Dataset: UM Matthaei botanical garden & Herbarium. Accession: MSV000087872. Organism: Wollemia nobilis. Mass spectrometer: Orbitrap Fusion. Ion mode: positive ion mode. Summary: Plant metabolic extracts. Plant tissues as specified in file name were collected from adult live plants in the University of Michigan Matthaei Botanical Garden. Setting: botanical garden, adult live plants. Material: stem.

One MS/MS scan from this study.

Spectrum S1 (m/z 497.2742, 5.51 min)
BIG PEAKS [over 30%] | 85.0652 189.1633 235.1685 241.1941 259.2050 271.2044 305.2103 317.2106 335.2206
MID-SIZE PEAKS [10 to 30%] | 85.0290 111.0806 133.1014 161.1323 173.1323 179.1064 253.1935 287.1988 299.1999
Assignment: Ion formula probably C26H41O9+.
Peak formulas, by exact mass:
- m/z 85.0290 C4H5O2+
- m/z 85.0652 C5H9O+
- m/z 111.0806 C7H11O+
- m/z 133.1014 C10H13+
- m/z 161.1323 C12H17+
- m/z 173.1323 C13H17+
- m/z 179.1064 C11H15O2+
- m/z 189.1633 C14H21+
- m/z 235.1685 C15H23O2+
- m/z 241.1941 C18H25+
- m/z 253.1935 C19H25+
- m/z 259.2050 C18H27O+
- m/z 271.2044 C19H27O+
- m/z 287.1988 C19H27O2+
- m/z 299.1999 C20H27O2+
- m/z 305.2103 C19H29O3+
- m/z 317.2106 C20H29O3+
- m/z 335.2206 C20H31O4+
